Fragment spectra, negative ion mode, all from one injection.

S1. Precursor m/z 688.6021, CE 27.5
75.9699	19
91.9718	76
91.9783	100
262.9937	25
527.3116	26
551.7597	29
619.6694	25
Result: Reads as inorganic or metal-containing ion. Confidence 0.65. Retention time: 1001 s.

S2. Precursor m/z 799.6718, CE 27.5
57.0779	10
78.9596	32 O3P-
91.9724	36
91.9787	37
168.0444	76 C4H11NO4P-
272.2065	12
282.7971	12
310.3619	14
446.4861	17
548.0110	14
618.4849	14 C34H69NO6P-
799.6708	100 precursor
Result: Likely formula C46H93N2O6P ([M-H]-, ion C46H92N2O6P-). This scan alone may not settle the call. Confidence 0.77. Retention time: 990 s.

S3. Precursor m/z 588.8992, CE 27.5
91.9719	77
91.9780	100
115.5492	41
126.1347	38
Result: Reads as inorganic or metal-containing ion. This scan alone may not settle the call. Confidence 0.78. Retention time: 993 s.

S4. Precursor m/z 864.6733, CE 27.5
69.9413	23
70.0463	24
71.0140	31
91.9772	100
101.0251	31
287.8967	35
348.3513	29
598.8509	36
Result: Small ions: 101.0251 C4H5O3-, 71.0140 C3H3O2-. Retention time: 977 s.

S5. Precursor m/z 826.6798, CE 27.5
59.0138	17 C2H3O2-
71.0140	15 C3H3O2-
89.0251	21 C3H5O3-
91.9757	17
101.0255	14 C4H5O3-
113.0263	6
119.0364	10 C4H7O4-
281.2490	100 C18H33O2-
309.2807	5 C20H37O2-
408.3816	5
494.3634	7
646.6162	15 C42H80NO3-
664.6245	9 C42H82NO4-
758.6019	7
Result: Tentative composition C48H92NO9-. This ion alone may not settle the call. Confidence 0.65. Retention time: 995 s.

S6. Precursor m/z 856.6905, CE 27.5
71.0140	35 C3H3O2-
89.0251	86 C3H5O3-
91.9772	39
101.0255	41 C4H5O3-
112.0274	12
113.0258	27 C5H5O3-
119.0365	38 C4H7O4-
123.1393	11
305.2484	24 C20H33O2-
441.4955	15
552.1333	15
648.6312	100 C42H82NO3-
Result: Tentative composition C49H94NO10-. This scan alone may not settle the call. Confidence 0.70. Retention time: 998 s.

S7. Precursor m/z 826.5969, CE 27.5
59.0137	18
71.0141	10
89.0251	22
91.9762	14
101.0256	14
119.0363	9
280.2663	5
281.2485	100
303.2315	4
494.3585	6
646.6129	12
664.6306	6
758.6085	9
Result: Small ions: 89.0251 C3H5O3-, 71.0141 C3H3O2-, 59.0137 C2H3O2-. Often a marker: 89.0251 (lactate); isomers are possible. The spectrum may be mixed. Retention time: 993 s.

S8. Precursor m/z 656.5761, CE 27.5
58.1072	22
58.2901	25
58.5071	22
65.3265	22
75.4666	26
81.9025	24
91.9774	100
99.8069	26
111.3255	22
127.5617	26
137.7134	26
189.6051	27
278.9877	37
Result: Tentative composition C40H79ClNO3-. This ion alone may not settle the call. Some main peaks are unassigned, so the spectrum may be mixed. Retention time: 1006 s.

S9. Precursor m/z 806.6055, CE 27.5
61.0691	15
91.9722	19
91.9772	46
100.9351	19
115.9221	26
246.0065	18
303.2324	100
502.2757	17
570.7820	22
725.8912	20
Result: A weak lead: PE O-42:5, C47H86NO7P, [M-H]-. Some main peaks are unassigned, so the spectrum may be mixed. Retention time: 993 s.

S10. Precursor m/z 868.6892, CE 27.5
71.0142	39 C3H3O2-
89.0249	49 C3H5O3-
91.9775	100
101.0254	49 C4H5O3-
113.0256	41 C5H5O3-
148.1042	26
334.1378	31
660.6270	86 C43H82NO3-
Result: Tentative composition C50H94NO10-. Confidence 0.79. Retention time: 962 s.

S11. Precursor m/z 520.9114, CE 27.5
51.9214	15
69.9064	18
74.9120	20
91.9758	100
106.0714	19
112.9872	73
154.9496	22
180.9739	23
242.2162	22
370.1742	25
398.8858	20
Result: Reads as inorganic or metal-containing ion. Confidence 0.65. Retention time: 979 s.

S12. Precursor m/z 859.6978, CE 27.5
78.9593	10 O3P-
91.9764	5
168.0442	36 C4H11NO4P-
799.6706	100 C46H92N2O6P-
Result: Likely formula C47H95N2O6P ([M+HCOO]-, ion C48H96N2O8P-). Confidence 0.89. Retention time: 987 s.

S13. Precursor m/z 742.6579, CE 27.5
56.9535	6
67.9835	6
69.9136	7
89.0251	100 C3H5O3-
91.9732	16
117.9511	8
459.6602	9
Result: A weak lead: Cer 42:0;O4, C42H85NO5, [M+CH3COO]-. Confidence 0.59. Retention time: 1004 s.

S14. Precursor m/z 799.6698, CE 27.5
78.9593	36 O3P-
91.9752	13
168.0441	91 C4H11NO4P-
799.6708	100 precursor
Result: Likely formula C46H93N2O6P ([M-H]-, ion C46H92N2O6P-). Class: Sphingolipids. Confidence 0.83. Retention time: 1012 s.

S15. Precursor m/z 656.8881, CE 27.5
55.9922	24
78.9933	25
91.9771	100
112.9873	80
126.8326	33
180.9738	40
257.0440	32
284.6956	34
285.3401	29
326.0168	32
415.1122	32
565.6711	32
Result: Reads as inorganic or metal-containing ion. This scan alone may not settle the call. Confidence 0.78. Retention time: 980 s.

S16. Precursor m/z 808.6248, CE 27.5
73.9789	8
91.9758	38
93.1140	8
331.2643	100 C22H35O2-
359.2975	10 C24H39O2-
483.1632	9
Result: A weak lead: PE O-42:4, C47H88NO7P, [M-H]-. Confidence 0.51. Retention time: 974 s.

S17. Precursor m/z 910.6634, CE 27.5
91.9732	15
103.8639	10
111.9277	10
112.9870	100
294.8131	11
298.2768	11 C18H36NO2-
353.7980	10
571.7086	13
825.6555	12
878.6697	12
Result: Probably HexCer 41:1;O2, C47H91NO8, as [M+CF3COO]-. This ion alone may not settle the call. Confidence 0.86. Retention time: 970 s.

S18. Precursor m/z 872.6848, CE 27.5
71.0139	29 C3H3O2-
89.0250	38 C3H5O3-
91.9753	100
119.0365	20 C4H7O4-
281.2480	45 C18H33O2-
525.3572	25
529.6793	25
Result: Tentative composition C49H94NO11-. Confidence 0.61. Retention time: 995 s.

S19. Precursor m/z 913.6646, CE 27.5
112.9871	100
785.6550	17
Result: Tentative composition C48H95N2NaO10P-. This ion alone may not settle the call. Confidence 0.85. Retention time: 962 s.

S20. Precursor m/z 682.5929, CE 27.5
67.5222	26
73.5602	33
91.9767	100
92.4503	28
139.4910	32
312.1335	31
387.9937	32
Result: The ion is C42H81ClNO3-. This ion alone may not settle the call. Some main peaks are unassigned, so the spectrum may be mixed. Retention time: 993 s.

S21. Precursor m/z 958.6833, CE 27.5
91.9773	52
92.0543	18
112.9869	100 C2F3O2-
152.1849	19
Result: Tentative composition C50H95F3NO12-. This ion alone may not settle the call. Confidence 0.80. Retention time: 960 s.

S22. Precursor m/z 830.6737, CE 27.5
59.0137	25 C2H3O2-
69.9114	16
91.9737	76
101.0255	38 C4H5O3-
279.2336	100 C18H31O2-
281.2491	21 C18H33O2-
327.2321	42 C22H31O2-
400.2404	21
622.6165	38 C40H80NO3-
631.1843	28
Result: Tentative composition C47H92NO10-. Confidence 0.80. The spectrum may be mixed. Retention time: 962 s.

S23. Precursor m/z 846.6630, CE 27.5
76.0850	5
76.8951	5
91.9721	9
91.9780	12
127.0690	6
145.8884	6
168.0446	11
281.2488	100 C18H33O2-
331.7867	6
522.3950	12 C27H57NO6P-
530.0865	7
786.6541	37
Result: A weak lead: PC O-38:1, C46H92NO7P, [M+HCOO]-. Confidence 0.54. Retention time: 995 s.

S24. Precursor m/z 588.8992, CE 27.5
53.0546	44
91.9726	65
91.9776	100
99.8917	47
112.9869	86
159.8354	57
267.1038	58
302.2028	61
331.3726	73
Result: Reads as inorganic or metal-containing ion. This scan alone may not settle the call. Confidence 0.78. Retention time: 970 s.

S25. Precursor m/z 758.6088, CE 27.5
281.2488	100 C18H33O2-
494.3605	6 C25H53NO6P-
Result: Likely formula C43H86NO7P ([M-H]-, ion C43H85NO7P-). Class: Glycerophospholipids. Confidence 0.99. Retention time: 998 s.

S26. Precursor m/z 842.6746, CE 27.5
59.0136	38 C2H3O2-
71.0140	45 C3H3O2-
73.9064	14
82.0951	15
89.0252	62 C3H5O3-
91.9738	100
101.0258	36 C4H5O3-
111.8620	14
119.0365	46 C4H7O4-
122.8622	16
250.1646	16
277.0157	21
345.0314	18
634.6119	91 C41H80NO3-
Result: Tentative composition C48H92NO10-. Confidence 0.81. Retention time: 960 s.

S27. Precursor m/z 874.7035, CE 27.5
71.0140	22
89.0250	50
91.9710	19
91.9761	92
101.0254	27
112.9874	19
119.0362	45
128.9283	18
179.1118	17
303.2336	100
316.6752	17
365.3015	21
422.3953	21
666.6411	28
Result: Small ions: 89.0250 C3H5O3-, 71.0140 C3H3O2-. Often a marker: 89.0250 (lactate); isomers are possible. Retention time: 985 s.

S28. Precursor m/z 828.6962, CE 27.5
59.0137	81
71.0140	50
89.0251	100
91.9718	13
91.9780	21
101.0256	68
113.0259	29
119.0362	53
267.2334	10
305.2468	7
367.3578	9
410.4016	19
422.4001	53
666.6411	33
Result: Mass differences fit C6H10O5 to 666.6411. Small ions: 113.0259 C5H5O3-, 89.0251 C3H5O3-, 71.0140 C3H3O2-, 59.0137 C2H3O2-. Often a marker: 113.0259 (hexuronic acid or hexose fragment), 89.0251 (lactate); isomers are possible. Retention time: 977 s.

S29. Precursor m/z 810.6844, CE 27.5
59.0137	73 C2H3O2-
71.0140	57 C3H3O2-
87.9631	24
89.0252	100 C3H5O3-
91.9783	47
101.0256	89 C4H5O3-
119.0364	61 C4H7O4-
279.2332	42 C18H31O2-
304.2381	32
323.0986	28
648.6314	77 C42H82NO3-
Result: Likely formula C48H93NO8 ([M-H]-, ion C48H92NO8-). Confidence 0.82. Retention time: 1000 s.

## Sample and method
Organism: Mus musculus
Mass spectrometer: Thermo Q Exactive Orbitrap
This injection: medium: linoleic acid-enriched diet; material: blood plasma; treatment: dimethyl fumarate; chromatography: Reversed phase; Thermo Acclaim C30 (150 x 2.1mm,3um); diet: LA
Title: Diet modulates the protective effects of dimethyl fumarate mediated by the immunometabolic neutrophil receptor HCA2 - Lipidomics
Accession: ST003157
